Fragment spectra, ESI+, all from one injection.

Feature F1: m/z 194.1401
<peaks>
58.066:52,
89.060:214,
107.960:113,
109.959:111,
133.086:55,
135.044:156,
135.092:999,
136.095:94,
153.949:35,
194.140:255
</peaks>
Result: Tentative composition C9H16N5+. The call may need more than this one scan. Estimated probability 0.84. Retention 38 s.
Peak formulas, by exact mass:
- 194.140: precursor
- 135.092: C8H11N2+ (CH5N3 lost)
- 58.066: C3H8N+

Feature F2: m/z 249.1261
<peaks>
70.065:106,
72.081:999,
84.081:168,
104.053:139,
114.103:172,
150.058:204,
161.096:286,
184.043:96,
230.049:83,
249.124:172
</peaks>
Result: [M+H]+ of C10H20N2O3S; a weak lead is CSCCC(NC(=O)C(N)C(C)C)C(=O)O or something close to it. Class: Carboxylic acids and derivatives. Estimated probability 0.58. Retention 38 s.
Chance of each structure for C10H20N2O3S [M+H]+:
- CSCCC(NC(=O)C(N)C(C)C)C(=O)O, p=0.23
- other, p=0.77
Peak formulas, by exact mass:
- 249.124: precursor
- 150.058: C5H12NO2S+ (C5H9NO lost)
- 104.053: C4H10NS+
- 84.081: C5H10N+
- 72.081: C4H10N+
- 70.065: C4H8N+

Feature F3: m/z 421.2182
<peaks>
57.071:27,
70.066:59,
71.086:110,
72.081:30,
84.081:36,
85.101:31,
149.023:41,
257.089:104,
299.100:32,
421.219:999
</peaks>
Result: Small ions: 85.101 C6H13+, 84.081 C5H10N+, 72.081 C4H10N+, 71.086 C5H11+, 70.066 C4H8N+, 57.071 C4H9+. Formula: undetermined. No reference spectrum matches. Retention 39 s.

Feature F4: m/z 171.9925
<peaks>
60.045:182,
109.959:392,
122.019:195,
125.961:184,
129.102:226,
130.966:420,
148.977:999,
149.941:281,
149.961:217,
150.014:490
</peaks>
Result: Reads as inorganic or metal-containing ion. A better scan would help confirm this. Estimated probability 0.78. Retention 39 s.

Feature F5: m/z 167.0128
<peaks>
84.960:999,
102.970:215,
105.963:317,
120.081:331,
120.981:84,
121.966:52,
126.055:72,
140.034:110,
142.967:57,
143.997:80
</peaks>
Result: Reads as inorganic or metal-containing ion. Estimated probability 0.80. Retention 39 s.

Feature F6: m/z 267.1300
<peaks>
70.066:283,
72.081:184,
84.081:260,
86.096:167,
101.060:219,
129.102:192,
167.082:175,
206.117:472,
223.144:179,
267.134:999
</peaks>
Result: Tentative composition C11H20N2NaO4+. Another ion of the same compound would help confirm this. Estimated probability 0.88. Retention 41 s.
Peak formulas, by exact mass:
- 267.134: precursor
- 167.082: C8H11N2O2+
- 129.102: C6H13N2O+
- 101.060: C5H9O2+
- 86.096: C5H12N+
- 84.081: C5H10N+
- 72.081: C4H10N+
- 70.066: C4H8N+

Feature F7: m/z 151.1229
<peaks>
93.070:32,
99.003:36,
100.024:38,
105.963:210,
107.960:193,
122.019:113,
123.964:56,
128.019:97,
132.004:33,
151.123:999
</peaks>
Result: C9H15N2+; most likely C9H14N2 as [M+H]+. No structure assigned. Retention 41 s.

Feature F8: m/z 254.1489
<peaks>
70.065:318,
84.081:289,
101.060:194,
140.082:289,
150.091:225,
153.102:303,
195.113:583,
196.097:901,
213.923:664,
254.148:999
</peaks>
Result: Small ions: 84.081 C5H10N+, 70.065 C4H8N+. Formula: undetermined. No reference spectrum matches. Retention 42 s.

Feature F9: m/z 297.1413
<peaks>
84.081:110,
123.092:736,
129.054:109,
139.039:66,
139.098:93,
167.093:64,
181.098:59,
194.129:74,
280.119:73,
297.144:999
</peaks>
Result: Small ions: 123.092 C7H11N2+, 84.081 C5H10N+. Formula: undetermined. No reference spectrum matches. Retention 42 s.

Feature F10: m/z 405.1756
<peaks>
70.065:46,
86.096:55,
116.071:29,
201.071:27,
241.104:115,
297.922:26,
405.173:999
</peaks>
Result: Small ions: 116.071 C5H10NO2+, 86.096 C5H12N+, 70.065 C4H8N+. Formula candidates: C19H25N4O6+ (87% of fragment height). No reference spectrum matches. Retention 43 s.

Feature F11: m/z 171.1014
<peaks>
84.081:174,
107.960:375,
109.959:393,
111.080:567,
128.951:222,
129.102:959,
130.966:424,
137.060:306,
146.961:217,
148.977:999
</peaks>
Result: Neutral losses: C2H4O2 to 111.080. Formula: undetermined. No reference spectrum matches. Retention 43 s.

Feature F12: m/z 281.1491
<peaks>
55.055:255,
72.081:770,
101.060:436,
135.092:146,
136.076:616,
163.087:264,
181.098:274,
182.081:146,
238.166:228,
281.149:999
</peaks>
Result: [M+H]+ of C14H20N2O4; a weak lead is Val-Tyr, CC(C)C(N)C(=O)NC(Cc1ccc(O)cc1)C(=O)O or something close to it. Class: Carboxylic acids and derivatives. Estimated probability 0.53. Retention 43 s.
Chance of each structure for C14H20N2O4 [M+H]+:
- Val-Tyr, CC(C)C(N)C(=O)NC(Cc1ccc(O)cc1)C(=O)O, p=0.53
- other, p=0.47
Peak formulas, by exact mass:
- 281.149: precursor
- 182.081: C9H12NO3+ (C5H9NO lost)
- 181.098: C9H13N2O2+
- 163.087: C9H11N2O+
- 136.076: C8H10NO+
- 135.092: C8H11N2+
- 101.060: C5H9O2+
- 72.081: C4H10N+
- 55.055: C4H7+

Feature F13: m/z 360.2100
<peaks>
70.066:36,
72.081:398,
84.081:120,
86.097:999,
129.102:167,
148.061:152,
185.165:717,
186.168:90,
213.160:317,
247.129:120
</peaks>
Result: [M+H]+ of C16H29N3O6; a weak lead is Ile-Val-Glu, CCC(C)C(N)C(=O)NC(C(=O)NC(CCC(=O)O)C(=O)O)C(C)C or something close to it. Class: Polypeptides. Estimated probability 0.51. Retention 43 s.
Chance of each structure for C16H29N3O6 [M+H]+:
- Leu-Val-Glu, CC(C)CC(N)C(=O)NC(C(=O)NC(CCC(=O)O)C(=O)O)C(C)C, p=0.18
- Ile-Val-Glu, CCC(C)C(N)C(=O)NC(C(=O)NC(CCC(=O)O)C(=O)O)C(C)C, p=0.09
- Val-Leu-Glu, CC(C)CC(NC(=O)C(N)C(C)C)C(=O)NC(CCC(=O)O)C(=O)O, p=0.04
- other, p=0.69
Peak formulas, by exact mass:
- 247.129: C10H19N2O5+
- 213.160: C11H21N2O2+
- 185.165: C10H21N2O+
- 148.061: C5H10NO4+
- 129.102: C6H13N2O+
- 86.097: C5H12N+
- 84.081: C5H10N+
- 72.081: C4H10N+

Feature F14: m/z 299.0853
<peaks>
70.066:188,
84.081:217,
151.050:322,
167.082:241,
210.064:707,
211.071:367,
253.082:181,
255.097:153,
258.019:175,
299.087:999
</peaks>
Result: C12H15N2O7+; most likely C12H14N2O7 as [M+H]+. No structure assigned. Estimated probability 0.73. Retention 44 s.
Chance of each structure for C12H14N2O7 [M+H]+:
- O=C(O)C1=NC(C(=O)O)CC(C=CNC(CO)C(=O)O)=C1 (in silico), p=0.22
- other, p=0.78
Peak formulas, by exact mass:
- 299.087: precursor
- 255.097: C11H15N2O5+ (CO2 lost)
- 253.082: C11H13N2O5+ (CH2O2 lost)
- 211.071: C9H11N2O4+ (C3H4O3 lost)
- 210.064: C9H10N2O4+•
- 167.082: C8H11N2O2+
- 151.050: C7H7N2O2+
- 84.081: C5H10N+
- 70.066: C4H8N+

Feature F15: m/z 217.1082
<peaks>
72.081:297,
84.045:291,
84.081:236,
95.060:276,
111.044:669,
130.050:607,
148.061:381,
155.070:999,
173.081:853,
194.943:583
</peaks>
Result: Small ions: 95.060 C5H7N2+, 84.045 C4H6NO+, 72.081 C4H10N+. Formula: undetermined. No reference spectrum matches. Retention 44 s.

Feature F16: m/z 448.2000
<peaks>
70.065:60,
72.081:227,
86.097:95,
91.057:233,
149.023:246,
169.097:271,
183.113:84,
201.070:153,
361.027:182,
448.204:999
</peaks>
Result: Small ions: 86.097 C5H12N+, 72.081 C4H10N+, 70.065 C4H8N+. Formula: undetermined. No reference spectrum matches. Retention 45 s.

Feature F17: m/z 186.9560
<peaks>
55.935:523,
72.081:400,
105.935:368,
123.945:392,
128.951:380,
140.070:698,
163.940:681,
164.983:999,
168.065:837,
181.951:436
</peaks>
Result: Reads as inorganic or metal-containing ion. Estimated probability 0.80. Retention 46 s.

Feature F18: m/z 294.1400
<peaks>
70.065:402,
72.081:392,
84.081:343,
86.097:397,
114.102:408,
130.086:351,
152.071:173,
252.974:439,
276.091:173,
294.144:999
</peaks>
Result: Tentative composition C12H21N3NaO4+. Another ion of the same compound would help confirm this. Estimated probability 0.56. Retention 46 s.
Peak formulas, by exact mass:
- 294.144: precursor
- 152.071: C8H10NO2+
- 130.086: C6H12NO2+
- 114.102: C5H12N3+
- 86.097: C5H12N+
- 84.081: C5H10N+
- 72.081: C4H10N+
- 70.065: C4H8N+

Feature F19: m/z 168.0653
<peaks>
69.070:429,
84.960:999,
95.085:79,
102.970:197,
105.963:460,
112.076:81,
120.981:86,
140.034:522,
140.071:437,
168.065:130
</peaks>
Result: Tentative composition C8H10NO3+. Retention 47 s.

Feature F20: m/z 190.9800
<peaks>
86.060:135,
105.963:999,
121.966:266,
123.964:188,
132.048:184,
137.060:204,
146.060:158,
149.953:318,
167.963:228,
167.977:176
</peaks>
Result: Reads as inorganic or metal-containing ion. Estimated probability 0.80. Retention 47 s.

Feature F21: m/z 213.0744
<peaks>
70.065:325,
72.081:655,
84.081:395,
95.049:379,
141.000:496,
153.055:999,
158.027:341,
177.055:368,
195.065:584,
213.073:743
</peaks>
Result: Neutral losses: H2O to 195.065, 2 H2O to 177.055. Small ions: 70.065 C4H8N+. Formula: undetermined. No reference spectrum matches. Retention 47 s.

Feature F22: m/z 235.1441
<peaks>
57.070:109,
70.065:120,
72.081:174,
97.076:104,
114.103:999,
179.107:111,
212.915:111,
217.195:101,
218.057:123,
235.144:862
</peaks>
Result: Tentative composition C13H19N2O2+. Retention 48 s.

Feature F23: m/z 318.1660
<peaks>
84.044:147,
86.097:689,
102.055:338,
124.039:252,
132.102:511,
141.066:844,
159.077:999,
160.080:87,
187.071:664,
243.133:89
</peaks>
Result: [M+H]+ of C13H23N3O6; a weak lead is Gly-Glu-Leu, CC(C)CC(NC(=O)C(CCC(=O)O)NC(=O)CN)C(=O)O or something close to it. Class: Carboxylic acids and derivatives. Estimated probability 0.51. Retention 48 s.
Chance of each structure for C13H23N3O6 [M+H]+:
- Gly-Glu-Leu, CC(C)CC(NC(=O)C(CCC(=O)O)NC(=O)CN)C(=O)O, p=0.33
- Gly-Glu-Ile, CCC(C)C(NC(=O)C(CCC(=O)O)NC(=O)CN)C(=O)O, p=0.09
- other, p=0.58
Peak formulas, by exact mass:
- 243.133: C11H19N2O4+ (C2H5NO2 lost)
- 187.071: C7H11N2O4+
- 159.077: C6H11N2O3+
- 141.066: C6H9N2O2+
- 132.102: C6H14NO2+
- 124.039: C6H6NO2+
- 102.055: C4H8NO2+
- 86.097: C5H12N+
- 84.044: C4H6NO+

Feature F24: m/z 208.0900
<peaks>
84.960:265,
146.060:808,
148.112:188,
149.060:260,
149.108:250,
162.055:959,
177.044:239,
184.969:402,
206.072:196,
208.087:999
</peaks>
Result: Small ions: 148.112 C10H14N+. Formula: undetermined. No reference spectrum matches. Retention 48 s.

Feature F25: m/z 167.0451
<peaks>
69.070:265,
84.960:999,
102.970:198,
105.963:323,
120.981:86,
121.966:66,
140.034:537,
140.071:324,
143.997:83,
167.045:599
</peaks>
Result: C7H7N2O3+; most likely C7H6N2O3 as [M+H]+. No structure assigned. Some main peaks are unassigned, so the spectrum may be mixed. Retention 49 s.

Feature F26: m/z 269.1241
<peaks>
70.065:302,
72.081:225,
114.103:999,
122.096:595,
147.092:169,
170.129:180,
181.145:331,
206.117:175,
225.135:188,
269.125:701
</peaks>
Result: Neutral losses: CO2 to 225.135. Small ions: 122.096 C8H12N+, 72.081 C4H10N+, 70.065 C4H8N+. Formula candidates: C11H17N4O4+ (93% of fragment height). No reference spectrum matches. Retention 49 s.

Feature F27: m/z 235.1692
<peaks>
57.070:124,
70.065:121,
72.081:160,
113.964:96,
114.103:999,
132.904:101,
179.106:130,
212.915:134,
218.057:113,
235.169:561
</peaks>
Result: Neutral losses: C4H8 to 179.106. Small ions: 72.081 C4H10N+, 70.065 C4H8N+, 57.070 C4H9+. Formula: undetermined. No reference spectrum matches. Retention 49 s.

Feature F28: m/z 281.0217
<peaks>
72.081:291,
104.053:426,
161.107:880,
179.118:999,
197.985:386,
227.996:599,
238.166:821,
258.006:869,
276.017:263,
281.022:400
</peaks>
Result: Small ions: 72.081 C4H10N+. Formula: undetermined. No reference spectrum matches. Retention 50 s.

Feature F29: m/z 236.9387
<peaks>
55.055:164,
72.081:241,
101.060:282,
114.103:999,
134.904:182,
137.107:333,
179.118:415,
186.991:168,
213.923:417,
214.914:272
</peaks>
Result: Likely iron adduct ion: FeC4H7NO5S+. Estimated probability 0.80. Retention 51 s.

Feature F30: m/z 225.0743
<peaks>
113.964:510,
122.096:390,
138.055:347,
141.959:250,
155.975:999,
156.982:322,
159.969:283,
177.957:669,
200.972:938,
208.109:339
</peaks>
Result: Formula: undetermined. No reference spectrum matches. Retention 51 s.

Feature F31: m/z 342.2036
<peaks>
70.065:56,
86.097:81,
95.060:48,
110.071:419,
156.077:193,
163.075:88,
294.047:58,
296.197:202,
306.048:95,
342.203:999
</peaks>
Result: C16H28N3O5+; most likely C16H27N3O5 as [M+H]+. No structure assigned. A better scan would help confirm this. Estimated probability 0.70. Retention 52 s.
Chance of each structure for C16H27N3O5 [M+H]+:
- O=C(CC(O)CCCCCCCO)NC(Cc1cnc[nH]1)C(=O)O (in silico), p=0.11
- other, p=0.89
Peak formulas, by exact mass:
- 342.203: precursor
- 296.197: C15H26N3O3+ (CH2O2 lost)
- 163.075: C10H11O2+
- 156.077: C6H10N3O2+
- 110.071: C5H8N3+
- 95.060: C5H7N2+
- 86.097: C5H12N+
- 70.065: C4H8N+

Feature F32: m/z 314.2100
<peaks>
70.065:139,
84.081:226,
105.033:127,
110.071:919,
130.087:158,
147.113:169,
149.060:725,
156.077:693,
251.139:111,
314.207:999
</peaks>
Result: Tentative composition C15H28N3O4+. Estimated probability 0.61. Retention 53 s.
Peak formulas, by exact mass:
- 314.207: precursor
- 251.139: C13H19N2O3+ (C2H9NO lost)
- 156.077: C6H10N3O2+
- 149.060: C9H9O2+
- 147.113: C6H15N2O2+
- 130.087: C6H12NO2+
- 110.071: C5H8N3+
- 105.033: C7H5O+
- 84.081: C5H10N+
- 70.065: C4H8N+

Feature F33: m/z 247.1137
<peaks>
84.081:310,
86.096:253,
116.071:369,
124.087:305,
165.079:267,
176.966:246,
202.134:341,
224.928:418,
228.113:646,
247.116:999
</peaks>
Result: Formula: undetermined. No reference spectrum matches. Retention 53 s.

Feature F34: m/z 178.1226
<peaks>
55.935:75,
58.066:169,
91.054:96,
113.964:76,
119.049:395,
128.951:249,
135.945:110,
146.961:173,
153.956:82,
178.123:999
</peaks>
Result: [M]+ of C11H16NO; a weak lead is trimethyl(phenacyl)azanium, C[N+](C)(C)CC(=O)c1ccccc1 or something close to it. Retention 53 s.

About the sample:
Organism: Rattus norvegicus
Mass spectrometer: Q Exactive
Study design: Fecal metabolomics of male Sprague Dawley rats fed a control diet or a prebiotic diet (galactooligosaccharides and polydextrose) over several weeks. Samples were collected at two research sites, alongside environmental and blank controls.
This injection: material: feces
Title: ONR RatStudy
MassIVE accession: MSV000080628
